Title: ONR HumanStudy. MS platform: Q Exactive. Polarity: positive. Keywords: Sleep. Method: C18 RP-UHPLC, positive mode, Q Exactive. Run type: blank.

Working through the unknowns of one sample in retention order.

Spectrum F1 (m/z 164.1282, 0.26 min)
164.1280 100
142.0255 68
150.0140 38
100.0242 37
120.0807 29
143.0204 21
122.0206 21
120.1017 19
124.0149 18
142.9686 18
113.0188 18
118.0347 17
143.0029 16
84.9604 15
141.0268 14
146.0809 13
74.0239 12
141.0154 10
Best ion formula, uncertain: C7H18NO3+. Much of the strong signal is not assigned to this ion.

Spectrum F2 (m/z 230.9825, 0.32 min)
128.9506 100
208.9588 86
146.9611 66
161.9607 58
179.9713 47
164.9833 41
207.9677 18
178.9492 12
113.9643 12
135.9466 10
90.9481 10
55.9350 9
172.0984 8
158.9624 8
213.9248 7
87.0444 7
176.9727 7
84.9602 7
Likely inorganic or metal-containing ion. Confidence 0.80.

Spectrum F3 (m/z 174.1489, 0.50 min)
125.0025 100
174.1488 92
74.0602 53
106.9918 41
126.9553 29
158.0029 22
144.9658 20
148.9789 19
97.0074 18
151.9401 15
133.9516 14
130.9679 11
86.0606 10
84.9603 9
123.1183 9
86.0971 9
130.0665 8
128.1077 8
Best ion formula, uncertain: C9H20NO2+. This spectrum alone may not be enough to confirm it. Much of the strong signal is not assigned to this ion.

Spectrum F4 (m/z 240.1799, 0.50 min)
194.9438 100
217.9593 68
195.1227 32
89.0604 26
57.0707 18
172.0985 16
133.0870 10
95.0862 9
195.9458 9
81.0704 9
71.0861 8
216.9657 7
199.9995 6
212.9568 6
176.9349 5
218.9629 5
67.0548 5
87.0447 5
C10H26NO5+; most likely C10H22O5 as [M+NH4]+. No structure assigned. Much of the strong signal is not assigned to this ion.

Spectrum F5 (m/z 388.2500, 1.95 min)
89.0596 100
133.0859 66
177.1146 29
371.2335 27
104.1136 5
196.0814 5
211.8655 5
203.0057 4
Likely siloxane background ion. This scan alone may not settle the call. Confidence 0.93.

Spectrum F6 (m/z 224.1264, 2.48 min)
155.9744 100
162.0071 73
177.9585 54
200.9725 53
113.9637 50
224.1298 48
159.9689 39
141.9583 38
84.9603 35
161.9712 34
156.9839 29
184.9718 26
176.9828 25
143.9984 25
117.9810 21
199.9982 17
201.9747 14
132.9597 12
Composition C10H19NNaO3+; not identified further. Another ion of the same compound would help confirm this. Much of the strong signal is not assigned to this ion.

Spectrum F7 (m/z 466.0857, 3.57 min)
466.0843 100 C18H20N5O6S2+ precursor
156.0767 89 C6H10N3O2+ (*Nc1cc(OC)nc(OC)n1)
156.0109 83 C6H6NO2S+ (*S(=O)(=O)c1ccc(N)cc1)
155.0703 31 C8H11O3+
310.0767 10
154.0621 10
108.0450 10 C6H6NO+
218.0262 9
243.0882 7
424.8304 7
96.8666 6
58.9614 6
73.0963 5
Likely COc1cc(NS(=O)(=O)c2ccc(NS(=O)(=O)c3ccc(N)cc3)cc2)nc(OC)n1 (C18H19N5O6S2, [M+H]+). Class: Benzene and substituted derivatives. Confidence 0.74.
Structure candidates for C18H19N5O6S2 [M+H]+, most likely first: COc1cc(NS(=O)(=O)c2ccc(NS(=O)(=O)c3ccc(N)cc3)cc2)nc(OC)n1: 0.74; something else: 0.26

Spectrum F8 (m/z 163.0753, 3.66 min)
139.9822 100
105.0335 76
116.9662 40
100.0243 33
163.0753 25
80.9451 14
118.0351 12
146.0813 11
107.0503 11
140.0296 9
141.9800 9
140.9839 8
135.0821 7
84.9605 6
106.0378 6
Composition C10H11O2+; not identified further. This scan alone may not settle the call. Much of the strong signal is not assigned to this ion.

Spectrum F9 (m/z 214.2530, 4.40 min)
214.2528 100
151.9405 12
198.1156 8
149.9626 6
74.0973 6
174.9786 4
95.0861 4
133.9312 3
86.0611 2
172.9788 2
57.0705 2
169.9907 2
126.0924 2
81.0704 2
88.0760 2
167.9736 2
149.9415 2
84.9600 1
Composition C14H32N+; not identified further.

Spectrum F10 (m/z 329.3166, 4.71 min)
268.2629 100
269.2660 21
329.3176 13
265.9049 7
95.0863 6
Tentative formulas, best first: C19H41N2O2+, score 0.27.

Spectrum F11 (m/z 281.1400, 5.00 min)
133.0648 100 C9H9O+
219.1745 88
172.0968 47
83.0856 44 C6H11+
57.0702 43 C4H9+
69.0701 43 C5H9+
81.0699 41 C6H9+
97.1013 40 C7H13+
95.0863 36 C7H11+
109.1022 32 C8H13+
240.2712 22
71.0860 21 C5H11+
111.1173 17 C8H15+
121.1020 12 C9H13+
67.0549 11 C5H7+
107.0865 11 C8H11+
242.2870 10
135.1184 10
Best ion formula, uncertain: C15H21O5+. This scan alone may not settle the call. Confidence 0.77.

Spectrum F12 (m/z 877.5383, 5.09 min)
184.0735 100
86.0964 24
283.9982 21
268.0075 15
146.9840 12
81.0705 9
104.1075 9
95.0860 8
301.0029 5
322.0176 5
Best ion formula, uncertain: C48H79NO11P+. The selected precursor is its M+1 isotope peak. Confidence 0.56.

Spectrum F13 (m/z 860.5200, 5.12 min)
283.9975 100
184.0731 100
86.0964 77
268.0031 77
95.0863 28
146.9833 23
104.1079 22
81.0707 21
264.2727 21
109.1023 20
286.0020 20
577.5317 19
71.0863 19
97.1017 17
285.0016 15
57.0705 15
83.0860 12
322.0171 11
No annotation.

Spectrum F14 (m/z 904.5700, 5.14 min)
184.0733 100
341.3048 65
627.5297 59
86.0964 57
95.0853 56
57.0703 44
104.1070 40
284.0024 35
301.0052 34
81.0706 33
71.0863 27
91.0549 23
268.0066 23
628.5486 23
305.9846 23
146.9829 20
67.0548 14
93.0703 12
Not annotated.

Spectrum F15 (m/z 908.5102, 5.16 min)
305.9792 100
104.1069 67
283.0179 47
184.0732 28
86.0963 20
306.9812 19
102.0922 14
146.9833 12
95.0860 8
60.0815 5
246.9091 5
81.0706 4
Unknown.

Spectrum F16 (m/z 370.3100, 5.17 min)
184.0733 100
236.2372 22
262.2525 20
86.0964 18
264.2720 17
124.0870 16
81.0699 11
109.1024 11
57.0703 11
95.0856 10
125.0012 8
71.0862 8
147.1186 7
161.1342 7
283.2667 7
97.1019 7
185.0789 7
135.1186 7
Unassigned.

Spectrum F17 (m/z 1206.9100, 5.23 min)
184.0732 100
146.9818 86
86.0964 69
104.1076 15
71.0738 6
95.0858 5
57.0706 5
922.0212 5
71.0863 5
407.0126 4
Unknown.

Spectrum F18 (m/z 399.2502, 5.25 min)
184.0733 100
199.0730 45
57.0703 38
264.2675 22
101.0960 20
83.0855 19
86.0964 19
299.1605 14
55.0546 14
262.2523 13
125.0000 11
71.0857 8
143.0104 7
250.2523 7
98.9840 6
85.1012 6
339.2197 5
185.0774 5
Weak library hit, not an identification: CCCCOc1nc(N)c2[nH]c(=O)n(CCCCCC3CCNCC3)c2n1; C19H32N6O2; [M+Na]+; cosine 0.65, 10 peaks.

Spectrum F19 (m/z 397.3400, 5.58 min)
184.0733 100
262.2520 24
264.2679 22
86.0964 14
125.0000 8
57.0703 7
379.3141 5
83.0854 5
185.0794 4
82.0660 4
No annotation.

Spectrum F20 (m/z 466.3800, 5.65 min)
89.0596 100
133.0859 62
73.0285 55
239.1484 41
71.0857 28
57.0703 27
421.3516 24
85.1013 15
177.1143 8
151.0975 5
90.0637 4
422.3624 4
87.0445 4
Unassigned.

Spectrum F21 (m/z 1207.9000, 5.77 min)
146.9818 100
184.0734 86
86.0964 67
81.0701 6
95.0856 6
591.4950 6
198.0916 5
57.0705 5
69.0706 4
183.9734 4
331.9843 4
No confident match or formula.

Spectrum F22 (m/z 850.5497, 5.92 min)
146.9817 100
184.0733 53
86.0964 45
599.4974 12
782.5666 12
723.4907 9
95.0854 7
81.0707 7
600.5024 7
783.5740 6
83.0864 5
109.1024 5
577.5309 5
No confident match or formula.

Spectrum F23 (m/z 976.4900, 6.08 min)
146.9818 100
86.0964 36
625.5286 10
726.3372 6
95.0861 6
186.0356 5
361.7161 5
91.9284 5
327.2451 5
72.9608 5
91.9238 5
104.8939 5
No annotation.

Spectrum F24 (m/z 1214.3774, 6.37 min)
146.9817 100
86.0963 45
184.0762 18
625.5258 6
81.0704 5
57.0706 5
No confident match or formula.

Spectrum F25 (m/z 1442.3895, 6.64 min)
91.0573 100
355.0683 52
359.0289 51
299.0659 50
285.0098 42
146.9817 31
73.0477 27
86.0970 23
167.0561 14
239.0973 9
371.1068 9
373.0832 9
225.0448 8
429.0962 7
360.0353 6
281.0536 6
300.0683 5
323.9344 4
Likely siloxane background ion. Confidence 0.95.
